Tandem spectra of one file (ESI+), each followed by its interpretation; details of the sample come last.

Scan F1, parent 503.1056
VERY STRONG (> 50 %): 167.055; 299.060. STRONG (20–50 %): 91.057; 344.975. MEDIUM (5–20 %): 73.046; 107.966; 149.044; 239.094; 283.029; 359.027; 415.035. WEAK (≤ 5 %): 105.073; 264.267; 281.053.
Likely siloxane background ion. It comes off at 9.0 min.

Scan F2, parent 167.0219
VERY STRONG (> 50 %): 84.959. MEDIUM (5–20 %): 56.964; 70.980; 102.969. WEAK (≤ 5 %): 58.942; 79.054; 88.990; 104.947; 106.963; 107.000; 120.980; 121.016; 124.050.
Likely inorganic or metal-containing ion. It comes off at 9.1 min.

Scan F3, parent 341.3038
VERY STRONG (> 50 %): 57.069 [C4H9+]; 91.057. STRONG (20–50 %): 71.085 [C5H11+]; 73.046; 341.304 [C21H41O3+ (precursor)]. MEDIUM (5–20 %): 55.054 [C4H7+]; 57.033 [C3H5O+]; 67.054 [C5H7+]; 69.069 [C5H9+]; 81.069 [C6H9+]; 83.085 [C6H11+]; 85.100 [C6H13+]; 95.085 [C7H11+]; 97.100 [C7H13+]; 105.072; 109.100 [C8H13+]; 324.986. WEAK (≤ 5 %): 61.010; 92.056; 111.116; 123.116 [C9H15+]; 285.278.
The ion is C21H41O3+. Class: Glycerolipids. It comes off at 9.1 min.

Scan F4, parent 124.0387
VERY STRONG (> 50 %): 59.930; 96.044 [C5H6NO+]; 112.038; 124.038 [C6H6NO2+ (precursor)]. STRONG (20–50 %): 59.940; 68.049 [C4H6N+]; 80.049 [C5H6N+]; 81.052. MEDIUM (5–20 %): 53.038 [C4H5+]; 58.932; 67.029; 67.054; 69.044; 78.033 [C5H4N+]; 79.054; 81.057; 82.065; 96.080; 97.047; 109.052; 109.966. WEAK (≤ 5 %): 94.064.
Likely formula C6H5NO2 ([M+H]+, ion C6H6NO2+). It comes off at 9.0 min.
Chance of each structure for C6H5NO2 [M+H]+: 22% nicotinic acid, O=C(O)c1cccnc1; 11% 5-hydroxypyridine-2-carbaldehyde, O=Cc1ccc(O)cn1; 67% other

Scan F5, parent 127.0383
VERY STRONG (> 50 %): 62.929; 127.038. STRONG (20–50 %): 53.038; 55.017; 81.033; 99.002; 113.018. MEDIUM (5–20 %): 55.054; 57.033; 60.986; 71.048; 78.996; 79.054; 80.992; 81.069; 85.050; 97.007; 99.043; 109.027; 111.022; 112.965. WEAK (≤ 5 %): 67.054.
Tentative composition C6H7O3+. It comes off at 9.1 min.

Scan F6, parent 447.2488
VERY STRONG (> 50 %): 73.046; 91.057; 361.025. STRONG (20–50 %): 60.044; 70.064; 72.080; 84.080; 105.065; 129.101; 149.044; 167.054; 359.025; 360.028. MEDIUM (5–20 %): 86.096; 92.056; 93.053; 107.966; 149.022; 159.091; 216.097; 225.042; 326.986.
Small ions: 159.091 C10H11N2+, 129.101 C6H13N2O+, 105.065 C3H9N2O2+, 93.053 C3H9O3+, 86.096 C5H12N+, 84.080 C5H10N+, 72.080 C4H10N+, 70.064 C4H8N+, 60.044 C2H6NO+. It comes off at 9.1 min.

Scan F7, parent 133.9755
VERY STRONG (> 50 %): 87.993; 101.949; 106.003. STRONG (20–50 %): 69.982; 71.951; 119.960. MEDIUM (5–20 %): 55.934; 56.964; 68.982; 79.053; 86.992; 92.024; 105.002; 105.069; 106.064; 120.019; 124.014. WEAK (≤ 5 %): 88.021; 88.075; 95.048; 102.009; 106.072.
Neutral losses: CH4O to 101.949. It comes off at 9.1 min.

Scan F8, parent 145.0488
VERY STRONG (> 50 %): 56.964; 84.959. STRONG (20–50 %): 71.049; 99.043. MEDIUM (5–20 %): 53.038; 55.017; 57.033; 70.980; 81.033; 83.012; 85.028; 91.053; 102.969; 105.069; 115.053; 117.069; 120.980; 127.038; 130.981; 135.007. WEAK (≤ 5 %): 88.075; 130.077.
The ion is C6H9O4+. Some main peaks are unassigned, so the spectrum may be mixed. It comes off at 9.1 min.

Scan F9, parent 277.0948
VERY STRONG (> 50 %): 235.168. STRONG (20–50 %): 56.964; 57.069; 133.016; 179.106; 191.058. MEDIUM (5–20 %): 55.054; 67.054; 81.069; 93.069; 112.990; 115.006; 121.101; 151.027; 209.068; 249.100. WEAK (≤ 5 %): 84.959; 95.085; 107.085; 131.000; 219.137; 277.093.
Likely calcium adduct ion: CaC10H21O6+. It comes off at 9.1 min.

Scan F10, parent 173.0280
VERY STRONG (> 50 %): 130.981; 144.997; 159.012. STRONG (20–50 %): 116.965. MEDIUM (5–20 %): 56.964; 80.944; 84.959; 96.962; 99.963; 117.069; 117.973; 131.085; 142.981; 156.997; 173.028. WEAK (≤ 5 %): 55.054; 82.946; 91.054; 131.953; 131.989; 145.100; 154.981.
Likely inorganic or metal-containing ion. This scan alone may not settle the call. It comes off at 9.1 min.

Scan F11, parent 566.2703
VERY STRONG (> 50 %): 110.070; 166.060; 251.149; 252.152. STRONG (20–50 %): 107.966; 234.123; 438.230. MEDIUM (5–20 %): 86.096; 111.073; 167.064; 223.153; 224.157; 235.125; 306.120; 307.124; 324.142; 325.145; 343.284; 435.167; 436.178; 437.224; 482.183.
Small ions: 110.070 C5H8N3+, 86.096 C5H12N+. It comes off at 9.1 min.

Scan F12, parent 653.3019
VERY STRONG (> 50 %): 110.070 [C5H8N3+]; 166.060 [C7H8N3O2+]; 251.149 [C12H19N4O2+]. STRONG (20–50 %): 234.122 [C12H16N3O2+]; 252.152. MEDIUM (5–20 %): 107.966; 111.074; 159.091 [C10H11N2+]; 160.094; 167.063; 170.059 [C11H8NO+]; 178.133 [C10H16N3+]; 223.155; 224.157; 235.126; 296.149 [C16H18N5O+]; 297.152 [C12H25O8+]; 306.117 [C13H16N5O4+]; 324.143 [C17H18N5O2+]; 325.146; 437.229; 438.230.
Likely formula C31H40N8O8 ([M+H]+, ion C31H41N8O8+). This scan alone may not settle the call. It comes off at 9.1 min.

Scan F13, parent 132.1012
VERY STRONG (> 50 %): 86.096 [C5H12N+]. MEDIUM (5–20 %): 55.934; 55.945; 58.065 [C3H8N+]; 69.069 [C5H9+]; 115.053; 117.056; 130.064. WEAK (≤ 5 %): 56.049 [C3H6N+]; 56.964; 71.940; 86.005; 86.059 [C4H8NO+]; 91.053; 95.048; 103.053; 103.910; 104.049; 105.069; 117.945.
Tentatively Isoleucine, CCC(C)C(N)C(=O)O or a related isomer (C6H13NO2, [M+H]+). Class: Carboxylic acids and derivatives. It comes off at 9.1 min.
Chance of each structure for C6H13NO2 [M+H]+: 53% Isoleucine, CCC(C)C(N)C(=O)O; 5% Leucine, CC(C)CC(N)C(=O)O; 42% other

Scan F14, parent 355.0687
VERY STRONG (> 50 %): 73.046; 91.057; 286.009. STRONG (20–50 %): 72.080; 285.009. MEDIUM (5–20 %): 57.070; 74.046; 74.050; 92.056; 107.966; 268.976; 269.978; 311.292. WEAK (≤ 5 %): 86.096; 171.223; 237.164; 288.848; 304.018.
Likely metal adduct ion. This scan alone may not settle the call. It comes off at 9.1 min.

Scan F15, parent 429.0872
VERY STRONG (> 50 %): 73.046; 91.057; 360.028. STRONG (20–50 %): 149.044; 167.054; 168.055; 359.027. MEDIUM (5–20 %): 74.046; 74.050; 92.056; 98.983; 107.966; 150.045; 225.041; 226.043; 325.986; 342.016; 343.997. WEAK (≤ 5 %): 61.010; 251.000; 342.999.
Likely siloxane background ion. This scan alone may not settle the call. It comes off at 9.1 min.

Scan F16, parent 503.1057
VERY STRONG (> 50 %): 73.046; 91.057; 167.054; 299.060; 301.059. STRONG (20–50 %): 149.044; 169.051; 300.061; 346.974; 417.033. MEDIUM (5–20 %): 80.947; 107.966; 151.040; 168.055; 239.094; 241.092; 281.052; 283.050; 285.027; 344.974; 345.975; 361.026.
Likely siloxane background ion. It comes off at 9.1 min.

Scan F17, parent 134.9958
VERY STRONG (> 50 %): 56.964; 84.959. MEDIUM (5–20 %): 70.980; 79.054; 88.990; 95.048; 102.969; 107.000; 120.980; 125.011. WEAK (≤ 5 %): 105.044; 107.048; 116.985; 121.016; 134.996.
Likely calcium adduct ion: CaC2H7O4+. It comes off at 9.1 min.

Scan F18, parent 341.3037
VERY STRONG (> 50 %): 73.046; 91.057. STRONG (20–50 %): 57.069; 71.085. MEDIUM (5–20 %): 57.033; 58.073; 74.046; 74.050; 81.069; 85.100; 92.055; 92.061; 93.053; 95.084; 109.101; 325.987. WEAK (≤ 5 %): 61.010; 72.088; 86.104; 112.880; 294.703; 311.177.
The ion is C21H41O3+. This scan alone may not settle the call. Some main peaks are unassigned, so the spectrum may be mixed. It comes off at 9.1 min.

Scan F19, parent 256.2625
VERY STRONG (> 50 %): 256.262 [C16H34NO+ (precursor)]. STRONG (20–50 %): 57.069 [C4H9+]; 88.075 [C4H10NO+]. MEDIUM (5–20 %): 71.085 [C5H11+]; 74.059 [C3H8NO+]; 84.959; 102.090 [C5H12NO+]. WEAK (≤ 5 %): 55.054 [C4H7+]; 56.964; 57.033 [C3H5O+]; 60.031; 65.064; 69.069 [C5H9+]; 83.085 [C6H11+]; 83.091; 116.106 [C6H14NO+]; 196.921; 200.919; 228.999; 243.015.
Likely Palmitamide, CCCCCCCCCCCCCCCC(N)=O or a close isomer (C16H33NO, [M+H]+). Class: Fatty Acyls. It comes off at 9.0 min.
Chance of each structure for C16H33NO [M+H]+: 45% Palmitamide, CCCCCCCCCCCCCCCC(N)=O; 55% other

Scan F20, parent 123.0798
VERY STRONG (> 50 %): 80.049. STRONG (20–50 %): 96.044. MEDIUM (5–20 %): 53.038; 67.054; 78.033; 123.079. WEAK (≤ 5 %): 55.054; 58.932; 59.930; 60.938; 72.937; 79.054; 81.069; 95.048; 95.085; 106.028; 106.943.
Tentative composition C8H11O+. Another ion of the same compound would help confirm this. Some main peaks are unassigned, so the spectrum may be mixed. It comes off at 9.1 min.

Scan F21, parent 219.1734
VERY STRONG (> 50 %): 84.959; 219.173 [C15H23O+ (precursor)]. STRONG (20–50 %): 203.142 [C14H19O+]. MEDIUM (5–20 %): 55.054 [C4H7+]; 56.964; 57.070 [C4H9+]; 67.054 [C5H7+]; 69.069 [C5H9+]; 79.053 [C6H7+]; 81.069 [C6H9+]; 91.053 [C7H7+]; 93.069 [C7H9+]; 95.048 [C6H7O+]; 95.085 [C7H11+]; 105.069 [C8H9+]; 107.084 [C8H11+]; 119.085 [C9H11+]; 121.100 [C9H13+]; 133.100 [C10H13+]; 135.116 [C10H15+]; 175.000; 205.011.
The ion is C15H23O+. It comes off at 9.1 min.
Chance of each structure for C15H24O2 [M+H-H2O]+: 28% 3,5-Di-tert-butyl-4-hydroxybenzyl alcohol, CC(C)(C)c1cc(CO)cc(C(C)(C)C)c1O; 72% other

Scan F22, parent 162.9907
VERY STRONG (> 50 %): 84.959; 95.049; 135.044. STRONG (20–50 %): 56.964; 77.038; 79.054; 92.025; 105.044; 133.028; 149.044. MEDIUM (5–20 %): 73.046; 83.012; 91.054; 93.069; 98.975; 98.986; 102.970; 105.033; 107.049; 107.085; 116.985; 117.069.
Likely calcium adduct ion: CaC3H7O5+. It comes off at 9.0 min.

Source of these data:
Organism: Homo sapiens
MS platform: Orbitrap Fusion Lumos
Run details: group: suite 3 material B; extract: cold ethanol protein precipitation; method: C18 HSS T3, positive mode; material: plasma (NIST RM 8231 suite)
Dataset: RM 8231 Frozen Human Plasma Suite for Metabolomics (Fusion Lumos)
